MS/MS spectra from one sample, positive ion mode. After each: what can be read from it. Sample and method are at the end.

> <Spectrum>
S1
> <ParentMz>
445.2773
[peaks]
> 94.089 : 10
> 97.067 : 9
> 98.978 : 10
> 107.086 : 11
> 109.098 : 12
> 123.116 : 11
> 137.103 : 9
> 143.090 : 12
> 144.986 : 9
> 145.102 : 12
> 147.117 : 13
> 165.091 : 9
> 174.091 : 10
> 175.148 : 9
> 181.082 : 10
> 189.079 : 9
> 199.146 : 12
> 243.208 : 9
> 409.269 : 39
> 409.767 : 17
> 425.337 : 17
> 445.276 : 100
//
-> Low-mass fragments fit 147.117 C11H15+, 145.102 C11H13+, 123.116 C9H15+, 107.086 C8H11+. It comes off at 6.7 min.

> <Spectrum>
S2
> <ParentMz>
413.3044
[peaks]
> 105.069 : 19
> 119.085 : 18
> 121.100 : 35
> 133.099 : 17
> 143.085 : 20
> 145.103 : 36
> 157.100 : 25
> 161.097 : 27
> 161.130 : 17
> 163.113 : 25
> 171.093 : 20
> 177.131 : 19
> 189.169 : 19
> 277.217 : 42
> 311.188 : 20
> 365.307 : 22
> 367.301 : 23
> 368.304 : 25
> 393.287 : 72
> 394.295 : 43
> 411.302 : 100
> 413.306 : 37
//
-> Composition C27H41O3+; not identified further. Much of the strong signal is not assigned to this ion. It comes off at 7.6 min.

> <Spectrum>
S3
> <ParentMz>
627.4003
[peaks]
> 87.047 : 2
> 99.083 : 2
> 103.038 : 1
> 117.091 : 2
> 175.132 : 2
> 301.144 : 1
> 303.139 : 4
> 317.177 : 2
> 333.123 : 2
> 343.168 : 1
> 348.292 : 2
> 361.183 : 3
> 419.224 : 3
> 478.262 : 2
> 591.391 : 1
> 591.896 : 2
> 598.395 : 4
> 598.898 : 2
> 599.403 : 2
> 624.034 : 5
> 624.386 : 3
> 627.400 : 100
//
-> Neutral losses: CO to 599.403. Low-mass fragments fit 103.038 C4H7O3+. It comes off at 7.7 min.

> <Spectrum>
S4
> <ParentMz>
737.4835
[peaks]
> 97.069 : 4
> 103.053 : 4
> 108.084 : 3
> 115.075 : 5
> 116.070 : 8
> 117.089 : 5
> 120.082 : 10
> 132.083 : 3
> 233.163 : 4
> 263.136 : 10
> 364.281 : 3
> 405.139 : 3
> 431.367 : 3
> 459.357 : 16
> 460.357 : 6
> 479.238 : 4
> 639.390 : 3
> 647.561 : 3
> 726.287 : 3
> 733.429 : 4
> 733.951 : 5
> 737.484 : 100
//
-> Low-mass fragments fit 120.082 C8H10N+, 116.070 C5H10NO2+. Possible markers: 120.082 (phenylalanine immonium). It comes off at 7.8 min.

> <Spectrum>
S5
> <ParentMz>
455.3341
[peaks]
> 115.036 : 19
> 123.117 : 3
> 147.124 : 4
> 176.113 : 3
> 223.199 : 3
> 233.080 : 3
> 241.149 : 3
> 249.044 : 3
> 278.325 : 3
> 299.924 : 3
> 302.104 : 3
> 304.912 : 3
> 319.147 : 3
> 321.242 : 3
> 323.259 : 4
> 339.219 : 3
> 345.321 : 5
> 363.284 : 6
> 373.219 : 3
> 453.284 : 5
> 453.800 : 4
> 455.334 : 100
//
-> Best ion formula, uncertain: C24H48NaO6+. It comes off at 7.3 min.

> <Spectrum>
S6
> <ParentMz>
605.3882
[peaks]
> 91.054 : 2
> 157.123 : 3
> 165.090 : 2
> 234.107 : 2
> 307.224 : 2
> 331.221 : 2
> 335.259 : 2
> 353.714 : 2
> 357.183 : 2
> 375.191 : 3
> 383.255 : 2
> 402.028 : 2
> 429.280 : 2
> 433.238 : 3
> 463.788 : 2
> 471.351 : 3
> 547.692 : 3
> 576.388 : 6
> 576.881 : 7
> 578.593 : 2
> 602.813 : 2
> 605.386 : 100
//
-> Low-mass fragments fit 157.123 C9H17O2+, 91.054 C7H7+. Possible markers: 91.054 (benzyl or tropylium). It comes off at 7.7 min.

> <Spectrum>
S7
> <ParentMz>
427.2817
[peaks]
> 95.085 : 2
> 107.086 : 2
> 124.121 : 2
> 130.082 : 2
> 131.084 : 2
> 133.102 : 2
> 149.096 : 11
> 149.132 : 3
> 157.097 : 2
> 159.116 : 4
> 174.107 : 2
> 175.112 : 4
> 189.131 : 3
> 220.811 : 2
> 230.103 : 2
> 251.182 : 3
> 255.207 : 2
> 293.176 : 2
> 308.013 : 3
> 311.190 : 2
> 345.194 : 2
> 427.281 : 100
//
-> Composition C25H40NaO4+; not identified further. This ion alone may not settle the call. It comes off at 6.7 min.

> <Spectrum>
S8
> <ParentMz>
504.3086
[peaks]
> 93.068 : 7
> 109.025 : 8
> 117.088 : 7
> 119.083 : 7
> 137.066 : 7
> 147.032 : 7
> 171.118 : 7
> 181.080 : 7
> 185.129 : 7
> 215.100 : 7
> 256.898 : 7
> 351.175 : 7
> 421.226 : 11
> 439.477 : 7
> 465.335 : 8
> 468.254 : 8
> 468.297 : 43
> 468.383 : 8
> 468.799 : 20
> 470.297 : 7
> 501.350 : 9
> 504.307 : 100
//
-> Low-mass fragments fit 171.118 C13H15+. It comes off at 6.5 min.

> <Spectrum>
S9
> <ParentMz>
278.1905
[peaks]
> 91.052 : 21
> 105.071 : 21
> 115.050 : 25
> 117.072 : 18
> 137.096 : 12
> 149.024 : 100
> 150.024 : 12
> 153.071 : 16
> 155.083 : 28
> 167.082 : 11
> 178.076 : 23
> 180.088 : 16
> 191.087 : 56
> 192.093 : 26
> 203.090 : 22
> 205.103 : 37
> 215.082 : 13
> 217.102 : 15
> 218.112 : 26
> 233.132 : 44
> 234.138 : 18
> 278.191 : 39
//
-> Composition C20H24N+; not identified further. A better scan would help confirm this. Much of the strong signal is not assigned to this ion. It comes off at 7.9 min.

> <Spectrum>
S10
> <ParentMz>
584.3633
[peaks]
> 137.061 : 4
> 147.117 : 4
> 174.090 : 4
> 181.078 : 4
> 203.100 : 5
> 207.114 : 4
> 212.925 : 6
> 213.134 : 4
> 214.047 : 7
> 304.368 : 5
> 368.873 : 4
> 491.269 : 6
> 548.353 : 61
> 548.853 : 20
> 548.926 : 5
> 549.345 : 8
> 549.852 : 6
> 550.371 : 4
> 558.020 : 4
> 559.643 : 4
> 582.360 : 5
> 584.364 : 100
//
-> Low-mass fragments fit 147.117 C11H15+. It comes off at 6.9 min.

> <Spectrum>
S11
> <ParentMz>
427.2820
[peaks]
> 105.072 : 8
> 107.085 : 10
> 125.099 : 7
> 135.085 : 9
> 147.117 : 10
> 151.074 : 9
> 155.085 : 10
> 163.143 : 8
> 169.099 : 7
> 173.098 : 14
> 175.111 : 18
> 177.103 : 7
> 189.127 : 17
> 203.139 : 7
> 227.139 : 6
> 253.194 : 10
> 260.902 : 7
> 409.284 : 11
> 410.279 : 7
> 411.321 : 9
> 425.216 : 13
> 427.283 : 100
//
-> Composition C25H40NaO4+; not identified further. This ion alone may not settle the call. It comes off at 6.5 min.

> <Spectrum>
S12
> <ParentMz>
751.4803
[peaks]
> 103.078 : 1
> 251.065 : 1
> 273.178 : 1
> 291.245 : 1
> 309.159 : 1
> 357.279 : 1
> 362.271 : 1
> 415.276 : 1
> 432.255 : 1
> 437.184 : 1 (C15H33O14+)
> 443.262 : 1 (C21H40NaO8+)
> 449.257 : 1
> 475.077 : 1
> 549.424 : 1
> 618.389 : 1
> 662.396 : 1
> 679.461 : 13
> 679.571 : 1
> 680.464 : 5
> 681.458 : 1
> 748.595 : 1
> 751.481 : 100 (C36H72NaO14+ precursor)
//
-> Best ion formula, uncertain: C36H72NaO14+. This ion alone may not settle the call. Estimated probability 0.76. It comes off at 6.2 min.

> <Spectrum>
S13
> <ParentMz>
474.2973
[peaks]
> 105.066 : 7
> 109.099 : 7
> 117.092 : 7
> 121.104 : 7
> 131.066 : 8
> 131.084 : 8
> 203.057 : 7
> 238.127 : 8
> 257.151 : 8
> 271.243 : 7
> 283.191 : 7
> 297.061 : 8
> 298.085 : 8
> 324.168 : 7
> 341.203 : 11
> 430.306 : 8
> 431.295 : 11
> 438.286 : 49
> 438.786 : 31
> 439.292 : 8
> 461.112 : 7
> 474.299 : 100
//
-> Neutral losses: CO2 to 430.306. Low-mass fragments fit 117.092 C6H13O2+. It comes off at 7.0 min.

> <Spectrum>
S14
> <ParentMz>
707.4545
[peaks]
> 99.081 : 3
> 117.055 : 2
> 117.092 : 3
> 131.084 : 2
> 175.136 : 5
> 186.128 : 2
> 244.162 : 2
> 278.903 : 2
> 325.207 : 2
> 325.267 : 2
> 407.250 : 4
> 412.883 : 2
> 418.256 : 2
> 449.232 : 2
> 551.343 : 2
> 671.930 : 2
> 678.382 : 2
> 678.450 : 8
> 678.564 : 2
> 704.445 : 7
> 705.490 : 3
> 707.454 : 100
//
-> Low-mass fragments fit 117.092 C6H13O2+, 117.055 C5H9O3+. It comes off at 8.1 min.

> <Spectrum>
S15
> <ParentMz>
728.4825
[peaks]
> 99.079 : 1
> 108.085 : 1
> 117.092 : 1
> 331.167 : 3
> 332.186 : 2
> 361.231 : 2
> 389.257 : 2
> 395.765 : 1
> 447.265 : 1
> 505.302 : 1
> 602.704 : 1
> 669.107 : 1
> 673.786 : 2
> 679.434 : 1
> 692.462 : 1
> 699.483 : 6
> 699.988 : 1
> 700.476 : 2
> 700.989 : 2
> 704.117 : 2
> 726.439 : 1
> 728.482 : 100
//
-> Neutral losses: 2 H2O to 692.462. Low-mass fragments fit 117.092 C6H13O2+. It comes off at 8.8 min.

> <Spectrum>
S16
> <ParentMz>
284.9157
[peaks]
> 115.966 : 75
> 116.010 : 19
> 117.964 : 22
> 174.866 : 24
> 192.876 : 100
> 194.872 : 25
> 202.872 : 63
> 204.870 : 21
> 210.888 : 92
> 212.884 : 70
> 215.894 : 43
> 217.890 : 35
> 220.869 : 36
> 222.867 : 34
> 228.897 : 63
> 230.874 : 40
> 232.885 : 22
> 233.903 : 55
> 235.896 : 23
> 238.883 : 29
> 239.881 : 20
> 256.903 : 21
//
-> Likely inorganic or metal-containing ion. A better scan would help confirm this. Estimated probability 0.78. It comes off at 13.5 min.

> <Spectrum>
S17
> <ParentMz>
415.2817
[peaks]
> 93.070 : 4 (C7H9+)
> 105.070 : 5 (C8H9+)
> 109.099 : 6
> 119.086 : 12 (C9H11+)
> 121.099 : 4
> 133.101 : 5 (C10H13+)
> 145.101 : 5 (C11H13+)
> 147.116 : 4 (C11H15+)
> 149.131 : 4
> 151.073 : 9 (C7H12NaO2+)
> 151.116 : 4
> 159.116 : 7 (C12H15+)
> 187.150 : 5
> 197.127 : 4
> 199.151 : 8
> 203.187 : 5
> 215.177 : 6
> 357.276 : 10
> 358.279 : 5
> 397.308 : 6
> 413.265 : 36
> 415.281 : 100 (C24H40NaO4+ precursor)
//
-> Best ion formula, uncertain: C24H40NaO4+. Estimated probability 0.84. It comes off at 6.2 min.

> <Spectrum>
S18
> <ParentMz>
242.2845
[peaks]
> 91.894 : 7
> 100.113 : 38 (C6H14N+)
> 101.117 : 20
> 118.968 : 6
> 128.145 : 7
> 130.158 : 14 (C8H20N+)
> 131.163 : 6
> 133.065 : 10
> 142.158 : 100 (C9H20N+)
> 143.070 : 9
> 143.163 : 49
> 144.042 : 7
> 158.965 : 9
> 180.167 : 6
> 184.100 : 8
> 184.207 : 7 (C12H26N+ (loss of C4H10))
> 186.220 : 23 (C12H28N+ (loss of C4H8))
> 187.223 : 8
> 200.223 : 8
> 214.247 : 10
> 225.107 : 7
> 242.284 : 85 (C16H36N+ precursor)
//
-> Composition C16H36N+; not identified further. A better scan would help confirm this. Estimated probability 0.98. It comes off at 13.9 min.

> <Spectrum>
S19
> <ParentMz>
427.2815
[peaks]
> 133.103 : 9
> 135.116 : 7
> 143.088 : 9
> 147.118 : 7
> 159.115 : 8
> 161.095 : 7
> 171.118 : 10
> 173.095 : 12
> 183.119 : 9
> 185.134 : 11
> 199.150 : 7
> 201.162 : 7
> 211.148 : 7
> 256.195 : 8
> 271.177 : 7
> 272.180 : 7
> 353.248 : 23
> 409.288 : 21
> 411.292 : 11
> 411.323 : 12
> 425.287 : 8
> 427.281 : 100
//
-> Composition C25H40NaO4+; not identified further. This ion alone may not settle the call. It comes off at 6.4 min.

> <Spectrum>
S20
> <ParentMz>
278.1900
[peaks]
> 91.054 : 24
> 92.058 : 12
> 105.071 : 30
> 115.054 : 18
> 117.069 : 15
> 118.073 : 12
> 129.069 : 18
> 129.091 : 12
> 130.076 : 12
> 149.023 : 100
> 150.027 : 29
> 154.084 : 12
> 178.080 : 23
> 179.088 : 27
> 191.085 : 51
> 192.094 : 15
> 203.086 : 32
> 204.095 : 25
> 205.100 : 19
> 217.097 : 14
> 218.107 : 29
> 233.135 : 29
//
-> Composition C20H24N+; not identified further. Much of the strong signal is not assigned to this ion. It comes off at 7.3 min.

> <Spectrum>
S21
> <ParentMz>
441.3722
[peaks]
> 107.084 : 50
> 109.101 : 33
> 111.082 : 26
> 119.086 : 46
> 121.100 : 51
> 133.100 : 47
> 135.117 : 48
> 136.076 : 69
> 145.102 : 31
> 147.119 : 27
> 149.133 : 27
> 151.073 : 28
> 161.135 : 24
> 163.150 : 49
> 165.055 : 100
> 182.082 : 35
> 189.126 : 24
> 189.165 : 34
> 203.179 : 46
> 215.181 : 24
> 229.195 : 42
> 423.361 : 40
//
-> Composition C30H49O2+; not identified further. It comes off at 7.3 min.

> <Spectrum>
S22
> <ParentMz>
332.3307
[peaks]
> 79.052 : 5
> 82.050 : 5
> 91.054 : 55 (C7H7+)
> 92.062 : 7
> 96.943 : 5
> 129.070 : 5
> 145.103 : 5
> 148.044 : 5
> 149.130 : 5
> 159.169 : 5
> 165.117 : 5
> 201.116 : 5
> 205.122 : 6
> 232.937 : 5
> 240.269 : 100 (C16H34N+ (loss of C7H8))
> 241.079 : 5
> 241.272 : 25
> 244.153 : 5
> 245.923 : 5
> 285.256 : 5
> 313.167 : 5
> 332.330 : 73 (C23H42N+ precursor)
//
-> [M]+ of C23H42N; a weak lead is Benzyl-dimethyl-tetradecylammonium, CCCCCCCCCCCCCC[N+](C)(C)Cc1ccccc1 or something close to it. Estimated probability 0.56. It comes off at 6.9 min.
Structure candidates, most likely first: Benzyl-dimethyl-tetradecylammonium, CCCCCCCCCCCCCC[N+](C)(C)Cc1ccccc1 as [M]+: 0.56; N-benzylhexadecan-1-amine, CCCCCCCCCCCCCCCCNCc1ccccc1 as [M+H]+: 0.05; Piptamine(antibiotic), CCCCCCCCCCCCCCCN(C)Cc1ccccc1 as [M+H]+: 0.03; other: 0.36

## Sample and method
Species: Mus musculus
Acquired on: maXis
Run details: material: feces; treatment stage: Treatment; method: C18 reverse phase, positive ESI LC-MS/MS; treatment: GOS in drinking water; time: day of treatment: d4
Keywords: Metabolomics
Repository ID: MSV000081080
